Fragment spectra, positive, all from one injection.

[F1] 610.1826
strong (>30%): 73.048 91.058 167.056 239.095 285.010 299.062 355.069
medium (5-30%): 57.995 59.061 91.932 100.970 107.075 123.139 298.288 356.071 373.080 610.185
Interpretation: Likely siloxane background ion. Confidence 0.95. Eluted at 8.9 min.

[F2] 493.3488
strong (>30%): 493.351 [C27H50NaO6+ precursor]
medium (5-30%): 57.071 [C4H9+] 59.061 102.128 127.112 [C8H15O+] 327.254 349.236 [C19H34NaO4+ (loss of C8H16O2)]
weak (<5%): 67.055 [C5H7+] 85.102 [C6H13+] 91.933 103.132 109.102 [C8H13+] 124.006 149.025 328.259 383.007
Interpretation: Composition C27H50NaO6+; not identified further. Class: Glycerolipids. Confidence 1.00. Eluted at 8.9 min.

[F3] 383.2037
strong (>30%): 383.204 [C18H32NaO7+ precursor]
medium (5-30%): 59.061 81.071 [C6H9+] 103.076 [C5H11O2+ from *C(=O)OCCCC]
weak (<5%): 59.050 [C3H7O+] 67.055 [C5H7+] 75.890 79.008 83.086 [C6H11+] 87.045 [C4H7O2+] 91.928 91.934 93.071 [C7H9+] 95.086 [C7H11+] 107.049 [C7H7O+] 109.102 [C8H13+] 247.240 302.309 311.383 327.144 [C14H24NaO7+ (loss of C4H8)] 336.683 338.339
Interpretation: [M+Na]+ of C18H32O7, probably Tributyl citrate, CCCCOC(=O)CC(O)(CC(=O)OCCCC)C(=O)OCCCC. A better scan would help confirm this. Confidence 0.72. Eluted at 8.9 min.
Ranked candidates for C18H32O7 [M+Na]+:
Tributyl citrate, CCCCOC(=O)CC(O)(CC(=O)OCCCC)C(=O)OCCCC, p=72%
none of these, p=28%

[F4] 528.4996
strong (>30%): 57.071 [C4H9+] 59.061 71.086 [C5H11+] 85.102 [C6H13+]
medium (5-30%): 91.932 99.117 [C7H15+] 101.060 [C5H9O2+] 111.045 [C6H7O2+] 129.055 [C6H9O3+] 147.065 [C6H11O4+] 311.258 329.270 [C19H37O4+ (loss of C13H29N)] 469.331 511.474 [C32H63O4+ (loss of NH3)]
weak (<5%): 83.050 512.478
Interpretation: Likely formula C32H62O4 ([M+NH4]+, ion C32H66NO4+). Confidence 0.90. Eluted at 8.9 min.
Ranked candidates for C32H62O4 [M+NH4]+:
bis(11-methyldodecyl) hexanedioate, CC(C)CCCCCCCCCCOC(=O)CCCCC(=O)OCCCCCCCCCCC(C)C, p=16%
ditridecyl hexanedioate, CCCCCCCCCCCCCOC(=O)CCCCC(=O)OCCCCCCCCCCCCC, p=12%
none of these, p=72%

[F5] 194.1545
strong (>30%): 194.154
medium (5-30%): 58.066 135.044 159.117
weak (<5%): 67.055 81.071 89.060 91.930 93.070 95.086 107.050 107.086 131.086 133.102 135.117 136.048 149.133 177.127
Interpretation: Likely formula C12H19NO ([M+H]+, ion C12H20NO+). Eluted at 8.9 min.

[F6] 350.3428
strong (>30%): 350.342 [C23H44NO+ precursor]
medium (5-30%): 59.061 69.071 [C5H9+] 86.097 [C5H12N+] 91.930 112.077 [C6H10NO+]
weak (<5%): 80.949 171.121
Interpretation: Likely formula C23H43NO ([M+H]+, ion C23H44NO+). Confidence 0.86. Eluted at 8.9 min.

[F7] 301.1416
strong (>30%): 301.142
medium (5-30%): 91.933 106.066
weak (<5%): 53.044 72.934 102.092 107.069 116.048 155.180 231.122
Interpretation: Fragments with one fitting formula: 106.066 C7H8N+. No formula scored well. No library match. Eluted at 9.0 min.

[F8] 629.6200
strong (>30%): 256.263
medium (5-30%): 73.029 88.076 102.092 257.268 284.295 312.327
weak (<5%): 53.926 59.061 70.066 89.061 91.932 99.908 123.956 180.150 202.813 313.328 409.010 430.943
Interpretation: Fragments with one fitting formula: 88.076 C4H10NO+, 73.029 C3H5O2+. Ranked ion formulas (unconfirmed): C38H81N2O4+, score 0.23. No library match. Eluted at 9.0 min.

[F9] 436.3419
strong (>30%): 149.024 [C8H5O3+]
medium (5-30%): 57.071 [C4H9+] 59.061 71.086 [C5H11+] 73.029 [C3H5O2+] 88.113 91.931 150.027 167.034 [C8H7O4+] 405.720
weak (<5%): 178.838 226.913 352.880
Interpretation: Likely formula C26H42O4 ([M+NH4]+, ion C26H46NO4+). Class: Benzene and substituted derivatives. Confidence 0.90. Eluted at 9.0 min.
Ranked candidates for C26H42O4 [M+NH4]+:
Dinonyl phthalate, CCCCCCCCCOC(=O)c1ccccc1C(=O)OCCCCCCCCC, p=11%
Octyl decyl phthalate, CCCCCCCCCCOC(=O)c1ccccc1C(=O)OCCCCCCCC, p=5%
1-O-heptyl 2-O-undecyl benzene-1,2-dicarboxylate, CCCCCCCCCCCOC(=O)c1ccccc1C(=O)OCCCCCCC, p=4%
bis(2-ethylheptyl) benzene-1,2-dicarboxylate, CCCCCC(CC)COC(=O)c1ccccc1C(=O)OCC(CC)CCCCC, p=3%
none of these, p=77%

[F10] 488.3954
strong (>30%): 57.071 [C4H9+] 127.112 [C8H15O+] 327.253 [C19H35O4+ (loss of C8H19NO2)]
medium (5-30%): 67.055 [C5H7+] 109.102 [C8H13+] 328.258
weak (<5%): 59.061 73.029 [C3H5O2+] 91.930
Interpretation: Tentative composition C27H54NO6+. Eluted at 9.0 min.

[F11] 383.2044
strong (>30%): 383.204 [C18H32NaO7+ precursor]
medium (5-30%): 81.071 [C6H9+] 103.076 [C5H11O2+ from *C(=O)OCCCC]
weak (<5%): 50.970 54.011 59.050 [C3H7O+] 59.061 80.949 87.045 [C4H7O2+] 90.072 91.929 91.935 95.086 [C7H11+] 97.102 [C7H13+] 107.049 [C7H7O+] 107.086 [C8H11+] 175.132 267.120 [C12H20NaO5+ (loss of C6H12O2)] 338.340
Interpretation: [M+Na]+ of C18H32O7, probably Tributyl citrate, CCCCOC(=O)CC(O)(CC(=O)OCCCC)C(=O)OCCCC. A better scan would help confirm this. Confidence 0.74. Eluted at 9.0 min.
Ranked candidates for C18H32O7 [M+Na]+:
Tributyl citrate, CCCCOC(=O)CC(O)(CC(=O)OCCCC)C(=O)OCCCC, p=74%
none of these, p=26%

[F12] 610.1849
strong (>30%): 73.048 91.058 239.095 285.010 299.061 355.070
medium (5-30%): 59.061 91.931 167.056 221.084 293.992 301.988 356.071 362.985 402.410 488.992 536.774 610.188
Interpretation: Likely siloxane background ion. Confidence 0.95. Eluted at 9.1 min.

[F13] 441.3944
strong (>30%): 59.061 101.060 [C5H9O2+]
medium (5-30%): 57.071 [C4H9+] 71.086 [C5H11+] 85.102 [C6H13+] 111.045 [C6H7O2+] 129.055 [C6H9O3+] 147.066 [C6H11O4+]
weak (<5%): 55.920 70.044 88.113 91.931 135.174 179.838 311.256
Interpretation: Likely formula C27H52O4 ([M+H]+, ion C27H53O4+). Confidence 0.90. Eluted at 9.1 min.
Ranked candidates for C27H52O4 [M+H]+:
CCCCCCCCCCCCCOC(=O)CCCCC(=O)OCCCCCCCC (in silico), p=14%
none of these, p=86%

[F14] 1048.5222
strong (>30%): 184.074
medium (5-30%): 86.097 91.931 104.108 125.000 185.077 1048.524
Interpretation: Fragments with one fitting formula: 104.108 C5H14NO+, 86.097 C5H12N+. No formula scored well. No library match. Eluted at 9.1 min.

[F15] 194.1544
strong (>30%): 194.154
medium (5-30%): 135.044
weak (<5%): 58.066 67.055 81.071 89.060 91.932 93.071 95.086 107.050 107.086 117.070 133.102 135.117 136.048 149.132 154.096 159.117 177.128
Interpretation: Likely formula C12H19NO ([M+H]+, ion C12H20NO+). Eluted at 9.1 min.

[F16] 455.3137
strong (>30%): 413.266 [C24H38NaO4+ (loss of C3H6)] 414.270
medium (5-30%): 301.142 [C16H22NaO4+ (loss of C11H22)] 455.313 [C27H44NaO4+ precursor]
weak (<5%): 57.071 59.061 71.087 [C5H11+] 85.102 91.929 91.934 101.061 111.045 129.055 147.066 151.021 189.017 [C8H6NaO4+] 302.145 407.915 413.321 415.272
Interpretation: Tentative composition C27H44NaO4+. Confidence 0.58. Eluted at 9.1 min.
Ranked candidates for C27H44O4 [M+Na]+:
1-O-hexadecyl 2-O-propan-2-yl benzene-1,2-dicarboxylate, CCCCCCCCCCCCCCCCOC(=O)c1ccccc1C(=O)OC(C)C, p=29%
none of these, p=71%

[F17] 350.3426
strong (>30%): 350.342 [C23H44NO+ precursor]
medium (5-30%): 59.061 69.071 [C5H9+] 86.097 [C5H12N+] 91.934 112.076 [C6H10NO+]
weak (<5%): 104.050 109.101 [C8H13+]
Interpretation: Likely formula C23H43NO ([M+H]+, ion C23H44NO+). Class: Piperidines. Confidence 0.85. Eluted at 9.1 min.

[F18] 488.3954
strong (>30%): 57.071 [C4H9+] 127.112 [C8H15O+] 327.253 [C19H35O4+ (loss of C8H19NO2)]
medium (5-30%): 59.061 91.931 109.102 [C8H13+] 328.255
weak (<5%): 67.055 73.029
Interpretation: Tentative composition C27H54NO6+. Eluted at 9.2 min.

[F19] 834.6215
strong (>30%): 184.074
medium (5-30%): 86.097 [C5H12N+] 125.000 [C2H6O4P+]
weak (<5%): 60.082 91.933 393.286 504.735 741.455 784.583 [C44H83NO8P+ (loss of CH6O2)]
Interpretation: Tentative composition C45H89NO10P+. A better scan would help confirm this. Confidence 0.80. Eluted at 9.2 min.

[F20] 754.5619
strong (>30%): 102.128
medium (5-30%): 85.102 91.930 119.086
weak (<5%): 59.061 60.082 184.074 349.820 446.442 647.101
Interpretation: Fragments with one fitting formula: 119.086 C9H11+, 102.128 C6H16N+, 85.102 C6H13+. No formula scored well. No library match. Eluted at 9.2 min.

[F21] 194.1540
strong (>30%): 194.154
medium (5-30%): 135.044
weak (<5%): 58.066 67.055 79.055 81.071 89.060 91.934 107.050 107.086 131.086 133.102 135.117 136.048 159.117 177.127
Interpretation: Likely formula C12H19NO ([M+H]+, ion C12H20NO+). Eluted at 9.3 min.

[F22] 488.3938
strong (>30%): 57.071 [C4H9+] 127.112 [C8H15O+] 327.253 [C19H35O4+ (loss of C8H19NO2)]
medium (5-30%): 59.061 91.931 109.102 [C8H13+] 328.257
weak (<5%): 67.055 73.029 89.060 129.056 327.214
Interpretation: Tentative composition C27H54NO6+. Eluted at 9.3 min.

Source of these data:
Organism or sample type: Homo sapiens
Mass spectrometer: Q-Exactive
Preparation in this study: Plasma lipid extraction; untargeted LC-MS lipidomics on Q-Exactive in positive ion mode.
Material: plasma
Clinical group: early-stage lung cancer
Method: positive mode LC-MS, Q-Exactive
Dataset: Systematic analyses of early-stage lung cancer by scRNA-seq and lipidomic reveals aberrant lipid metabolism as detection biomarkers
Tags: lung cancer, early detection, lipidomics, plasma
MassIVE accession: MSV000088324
